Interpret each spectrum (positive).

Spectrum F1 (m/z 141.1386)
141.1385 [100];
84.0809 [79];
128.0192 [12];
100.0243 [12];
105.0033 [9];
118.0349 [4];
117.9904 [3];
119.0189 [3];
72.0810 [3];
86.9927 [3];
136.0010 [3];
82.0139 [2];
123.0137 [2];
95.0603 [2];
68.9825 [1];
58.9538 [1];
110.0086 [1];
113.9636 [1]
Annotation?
Tentative composition C8H17N2+. (p = 0.67). RT = 0.3 min.
Peaks: 84.0809 C5H10N+ loss of C3H7N; 141.1385 C8H17N2+ (precursor)

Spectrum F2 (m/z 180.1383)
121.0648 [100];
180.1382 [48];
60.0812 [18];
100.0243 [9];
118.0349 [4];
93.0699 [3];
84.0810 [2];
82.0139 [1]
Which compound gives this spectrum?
Likely Candicine, C[N+](C)(C)CCc1ccc(O)cc1 (C11H18NO, [M]+). (p = 0.88). RT = 0.3 min.
Structure candidates for C11H18NO [M]+, most likely first: 0.88 Candicine, C[N+](C)(C)CCc1ccc(O)cc1; 0.12 something else
Peaks: 60.0812 C3H10N+ protonated trimethylamine; 121.0648 C8H9O+ (*CCc1ccc(O)cc1); 180.1382 C11H18NO+ (precursor)

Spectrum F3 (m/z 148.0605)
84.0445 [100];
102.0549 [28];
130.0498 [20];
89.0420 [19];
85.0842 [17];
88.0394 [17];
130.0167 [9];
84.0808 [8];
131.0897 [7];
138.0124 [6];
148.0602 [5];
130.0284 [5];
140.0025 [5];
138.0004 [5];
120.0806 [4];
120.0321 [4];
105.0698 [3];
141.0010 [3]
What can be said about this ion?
Best structure, with high confidence: glutamic acid, NC(CCC(=O)O)C(=O)O (C5H9NO4, [M+H]+). Class: Carboxylic acids and derivatives. A better scan would help confirm this. (p = 0.90). RT = 0.4 min.
Structure candidates for C5H9NO4 [M+H]+, most likely first: 0.90 glutamic acid, NC(CCC(=O)O)C(=O)O; 0.10 something else
Peaks: 84.0445 C4H6NO+ loss of CH2O2 + H2O; 88.0394 C3H6NO2+ loss of C2H4O2; 102.0549 C4H8NO2+ loss of CH2O2; 130.0498 C5H8NO3+ loss of H2O; 148.0602 C5H10NO4+ (precursor)

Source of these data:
Source given for the study: environmental samples
MS platform: Q Exactive
Preparation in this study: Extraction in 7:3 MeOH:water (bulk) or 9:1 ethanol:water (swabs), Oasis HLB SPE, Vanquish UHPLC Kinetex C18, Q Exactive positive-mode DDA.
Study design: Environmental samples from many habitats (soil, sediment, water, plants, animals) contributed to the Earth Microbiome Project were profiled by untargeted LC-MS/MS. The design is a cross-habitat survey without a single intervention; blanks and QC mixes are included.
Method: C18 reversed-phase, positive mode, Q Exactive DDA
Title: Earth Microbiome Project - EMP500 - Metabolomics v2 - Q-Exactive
